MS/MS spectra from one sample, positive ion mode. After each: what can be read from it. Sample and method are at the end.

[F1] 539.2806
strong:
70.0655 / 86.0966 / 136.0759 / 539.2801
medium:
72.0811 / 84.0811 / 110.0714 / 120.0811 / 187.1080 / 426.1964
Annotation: Tentative composition C24H39N6O8+. Another ion of the same compound would help confirm this. (p = 0.62). Eluted at 141 s.
Peak formulas, by exact mass: m/z 70.0655 C4H8N+; m/z 72.0811 C4H10N+; m/z 84.0811 C5H10N+; m/z 86.0966 C5H12N+; m/z 110.0714 C5H8N3+; m/z 120.0811 C8H10N+; m/z 136.0759 C8H10NO+; m/z 187.1080 C8H15N2O3+; m/z 539.2801 C24H39N6O8+ precursor

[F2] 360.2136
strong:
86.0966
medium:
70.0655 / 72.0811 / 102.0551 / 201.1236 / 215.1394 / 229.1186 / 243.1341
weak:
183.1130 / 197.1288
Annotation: C16H30N3O6+; most likely C16H29N3O6 as [M+H]+. No structure assigned. (p = 0.99). Eluted at 140 s.
Peak formulas, by exact mass: m/z 70.0655 C4H8N+; m/z 72.0811 C4H10N+; m/z 86.0966 C5H12N+; m/z 102.0551 C4H8NO2+; m/z 183.1130 C9H15N2O2+; m/z 197.1288 C10H17N2O2+; m/z 201.1236 C9H17N2O3+; m/z 215.1394 C10H19N2O3+; m/z 229.1186 C10H17N2O4+; m/z 243.1341 C11H19N2O4+
Candidates for C16H29N3O6 [M+H]+, with the chance of each: Val-Glu-Ile, CCC(C)C(NC(=O)C(CCC(=O)O)NC(=O)C(N)C(C)C)C(=O)O: 7%; Glu-Val-Ile, CCC(C)C(NC(=O)C(NC(=O)C(N)CCC(=O)O)C(C)C)C(=O)O: 3%; other: 90%

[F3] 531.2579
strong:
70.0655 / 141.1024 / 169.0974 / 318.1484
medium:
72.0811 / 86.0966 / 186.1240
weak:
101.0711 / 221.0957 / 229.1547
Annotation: Tentative composition C22H39N6O7S+. (p = 0.70). Eluted at 141 s.
Peak formulas, by exact mass: m/z 70.0655 C4H8N+; m/z 72.0811 C4H10N+; m/z 86.0966 C5H12N+; m/z 101.0711 C4H9N2O+; m/z 141.1024 C7H13N2O+; m/z 169.0974 C8H13N2O2+; m/z 186.1240 C8H16N3O2+; m/z 229.1547 C11H21N2O3+
Candidates for C22H38N6O7S [M+H]+, with the chance of each: CSCCC(NC(=O)C(C)NC(=O)C1CCCN1C(=O)C(NC(=O)C(N)CC(N)=O)C(C)C)C(=O)O (in silico): 17%; other: 83%

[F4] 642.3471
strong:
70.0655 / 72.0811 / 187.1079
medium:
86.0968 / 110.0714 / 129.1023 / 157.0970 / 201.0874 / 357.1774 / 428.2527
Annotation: Tentative composition C32H52NO12+. This spectrum alone may not be enough to confirm it. Eluted at 142 s.

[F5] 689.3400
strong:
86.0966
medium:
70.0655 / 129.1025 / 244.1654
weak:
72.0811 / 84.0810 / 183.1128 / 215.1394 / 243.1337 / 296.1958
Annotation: Small ions: 86.0966 C5H12N+, 84.0810 C5H10N+, 72.0811 C4H10N+, 70.0655 C4H8N+. Often a marker: 86.0966 (leucine or isoleucine immonium), 70.0655 (proline immonium); isomers are possible. Eluted at 142 s.

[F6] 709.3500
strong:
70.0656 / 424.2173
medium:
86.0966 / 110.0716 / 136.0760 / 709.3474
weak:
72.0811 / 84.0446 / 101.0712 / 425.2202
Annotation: Small ions: 136.0760 C8H10NO+, 110.0716 C5H8N3+, 101.0712 C4H9N2O+, 86.0966 C5H12N+, 84.0446 C4H6NO+, 72.0811 C4H10N+, 70.0656 C4H8N+. Often a marker: 136.0760 (tyrosine immonium), 110.0716 (histidine immonium), 86.0966 (leucine or isoleucine immonium); isomers are possible. Eluted at 140 s.

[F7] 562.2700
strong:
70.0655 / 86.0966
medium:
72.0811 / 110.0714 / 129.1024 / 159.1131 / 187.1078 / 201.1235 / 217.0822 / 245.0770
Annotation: Tentative composition C23H40N5O11+. (p = 0.61). Eluted at 140 s.
Peak formulas, by exact mass: m/z 70.0655 C4H8N+; m/z 72.0811 C4H10N+; m/z 86.0966 C5H12N+; m/z 110.0714 C5H8N3+; m/z 159.1131 C7H15N2O2+; m/z 187.1078 C8H15N2O3+; m/z 201.1235 C9H17N2O3+; m/z 217.0822 C8H13N2O5+; m/z 245.0770 C9H13N2O6+

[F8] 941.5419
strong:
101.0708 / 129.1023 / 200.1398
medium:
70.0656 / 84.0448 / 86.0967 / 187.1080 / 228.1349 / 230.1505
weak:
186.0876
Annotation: Tentative composition C41H73N12O13+. (p = 0.69). Eluted at 141 s.
Peak formulas, by exact mass: m/z 70.0656 C4H8N+; m/z 84.0448 C4H6NO+; m/z 86.0967 C5H12N+; m/z 101.0708 C4H9N2O+; m/z 186.0876 C7H12N3O3+; m/z 187.1080 C8H15N2O3+; m/z 200.1398 C9H18N3O2+; m/z 228.1349 C10H18N3O3+; m/z 230.1505 C10H20N3O3+

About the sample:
Sample origin: Mus musculus
Instrument: Q Exactive
Sample: method: reverse phase C18, positive ESI, Q Exactive; material: ileum; extract: methanol-water (1:1)
Data set: ABX 3D Mouse Plates 1-16
